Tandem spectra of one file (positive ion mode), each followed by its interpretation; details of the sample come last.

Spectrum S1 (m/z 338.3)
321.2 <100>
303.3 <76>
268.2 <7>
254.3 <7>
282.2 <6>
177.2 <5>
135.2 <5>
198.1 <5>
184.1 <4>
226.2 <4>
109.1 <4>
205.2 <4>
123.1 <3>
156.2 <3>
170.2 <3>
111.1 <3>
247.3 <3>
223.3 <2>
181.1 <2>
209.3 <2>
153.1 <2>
The ion is C22H44NO+. This scan alone may not settle the call. RT 41.3 min. Collision energy 35.

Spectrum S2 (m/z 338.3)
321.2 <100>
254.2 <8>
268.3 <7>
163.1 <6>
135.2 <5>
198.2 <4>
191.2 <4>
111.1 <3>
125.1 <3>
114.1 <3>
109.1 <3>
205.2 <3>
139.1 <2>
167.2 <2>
The ion is C22H44NO+. This scan alone may not settle the call. RT 41.1 min. Collision energy 35.

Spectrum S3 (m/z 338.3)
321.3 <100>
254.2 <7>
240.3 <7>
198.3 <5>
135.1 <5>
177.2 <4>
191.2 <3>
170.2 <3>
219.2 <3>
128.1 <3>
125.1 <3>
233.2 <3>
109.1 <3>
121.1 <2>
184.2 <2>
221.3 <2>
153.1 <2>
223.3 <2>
The ion is C22H44NO+. This scan alone may not settle the call. RT 41.3 min. Collision energy 35.

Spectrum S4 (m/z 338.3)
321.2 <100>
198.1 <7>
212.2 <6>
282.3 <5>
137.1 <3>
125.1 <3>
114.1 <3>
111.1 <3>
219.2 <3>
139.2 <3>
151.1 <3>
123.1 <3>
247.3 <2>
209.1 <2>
Ion formula probably C22H44NO+. This scan alone may not settle the call. RT 41.1 min. Collision energy 35.

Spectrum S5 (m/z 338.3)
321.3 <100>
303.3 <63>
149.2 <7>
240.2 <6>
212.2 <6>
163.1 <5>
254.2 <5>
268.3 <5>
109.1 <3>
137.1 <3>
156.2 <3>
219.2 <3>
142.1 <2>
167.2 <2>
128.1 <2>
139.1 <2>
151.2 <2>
The ion is C22H44NO+. This scan alone may not settle the call. RT 41.1 min. Collision energy 35.

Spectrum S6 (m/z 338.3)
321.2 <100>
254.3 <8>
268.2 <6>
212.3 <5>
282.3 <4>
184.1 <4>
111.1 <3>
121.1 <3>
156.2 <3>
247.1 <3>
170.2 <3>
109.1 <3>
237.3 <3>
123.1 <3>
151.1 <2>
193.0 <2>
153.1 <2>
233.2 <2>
The ion is C22H44NO+. This scan alone may not settle the call. RT 41.3 min. Collision energy 35.

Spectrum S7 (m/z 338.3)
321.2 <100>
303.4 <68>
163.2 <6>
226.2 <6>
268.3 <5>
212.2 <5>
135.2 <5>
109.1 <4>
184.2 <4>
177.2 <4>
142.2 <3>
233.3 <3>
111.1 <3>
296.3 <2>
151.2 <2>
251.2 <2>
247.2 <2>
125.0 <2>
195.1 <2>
The ion is C22H44NO+. This scan alone may not settle the call. RT 41.2 min. Collision energy 35.

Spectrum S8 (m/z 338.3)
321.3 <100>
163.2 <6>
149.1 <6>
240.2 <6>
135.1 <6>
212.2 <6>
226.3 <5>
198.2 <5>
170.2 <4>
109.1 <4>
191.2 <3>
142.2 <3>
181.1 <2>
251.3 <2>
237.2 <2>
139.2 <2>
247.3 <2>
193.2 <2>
The ion is C22H44NO+. This scan alone may not settle the call. RT 41.3 min. Collision energy 35.

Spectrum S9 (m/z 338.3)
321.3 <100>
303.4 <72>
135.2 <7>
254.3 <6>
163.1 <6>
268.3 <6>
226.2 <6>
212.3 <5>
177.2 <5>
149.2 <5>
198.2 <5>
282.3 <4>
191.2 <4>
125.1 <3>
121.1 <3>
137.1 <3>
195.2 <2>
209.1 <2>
The ion is C22H44NO+. This scan alone may not settle the call. RT 41.5 min. Collision energy 35.

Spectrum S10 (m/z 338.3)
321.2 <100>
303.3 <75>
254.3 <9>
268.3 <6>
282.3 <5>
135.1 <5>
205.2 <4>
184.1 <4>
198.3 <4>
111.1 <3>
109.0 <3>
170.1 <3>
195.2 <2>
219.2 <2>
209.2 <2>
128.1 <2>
Ion formula probably C22H44NO+. This scan alone may not settle the call. RT 41.0 min. Collision energy 35.

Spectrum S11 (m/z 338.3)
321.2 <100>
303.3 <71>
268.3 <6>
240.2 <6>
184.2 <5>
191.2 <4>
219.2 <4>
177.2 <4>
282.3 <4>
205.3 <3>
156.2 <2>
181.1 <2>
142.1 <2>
The ion is C22H44NO+. This scan alone may not settle the call. RT 41.3 min. Collision energy 35.

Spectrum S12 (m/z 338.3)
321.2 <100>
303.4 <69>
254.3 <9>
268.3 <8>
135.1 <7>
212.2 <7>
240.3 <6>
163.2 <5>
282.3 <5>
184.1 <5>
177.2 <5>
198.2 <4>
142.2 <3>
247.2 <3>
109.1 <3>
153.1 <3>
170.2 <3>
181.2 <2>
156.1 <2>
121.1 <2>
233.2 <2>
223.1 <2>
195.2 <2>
The ion is C22H44NO+. This scan alone may not settle the call. RT 41.5 min. Collision energy 35.

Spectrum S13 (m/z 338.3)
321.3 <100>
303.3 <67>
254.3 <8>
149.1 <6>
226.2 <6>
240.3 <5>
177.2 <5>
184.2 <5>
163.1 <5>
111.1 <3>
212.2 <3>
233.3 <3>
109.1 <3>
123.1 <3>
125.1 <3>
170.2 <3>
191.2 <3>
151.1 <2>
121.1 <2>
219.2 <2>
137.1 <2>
The ion is C22H44NO+. This scan alone may not settle the call. RT 41.4 min. Collision energy 35.

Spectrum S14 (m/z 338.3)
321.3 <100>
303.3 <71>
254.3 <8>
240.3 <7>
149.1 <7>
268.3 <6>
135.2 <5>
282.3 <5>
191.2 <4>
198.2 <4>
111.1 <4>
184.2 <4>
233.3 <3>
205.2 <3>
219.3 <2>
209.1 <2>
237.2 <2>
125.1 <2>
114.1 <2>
The ion is C22H44NO+. This scan alone may not settle the call. RT 41.2 min. Collision energy 35.

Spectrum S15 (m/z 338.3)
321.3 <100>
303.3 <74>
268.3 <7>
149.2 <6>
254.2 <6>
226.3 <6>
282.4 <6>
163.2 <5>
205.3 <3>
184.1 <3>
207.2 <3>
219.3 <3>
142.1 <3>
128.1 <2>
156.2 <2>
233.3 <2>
The ion is C22H44NO+. This scan alone may not settle the call. RT 41.1 min. Collision energy 35.

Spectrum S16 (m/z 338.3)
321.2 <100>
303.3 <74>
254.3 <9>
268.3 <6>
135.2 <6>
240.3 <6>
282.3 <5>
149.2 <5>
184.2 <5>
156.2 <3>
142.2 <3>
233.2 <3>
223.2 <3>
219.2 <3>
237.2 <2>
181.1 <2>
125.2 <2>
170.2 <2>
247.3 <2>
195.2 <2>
Ion formula probably C22H44NO+. This scan alone may not settle the call. RT 41.2 min. Collision energy 35.

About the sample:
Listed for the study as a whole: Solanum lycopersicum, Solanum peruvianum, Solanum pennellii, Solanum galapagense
Mass spectrometer: LTQ-FT (Thermo Fisher Scientific)
Sample metadata: organism: Solanum pennellii; tissue: fruit; cultivar: LA0716
Dataset: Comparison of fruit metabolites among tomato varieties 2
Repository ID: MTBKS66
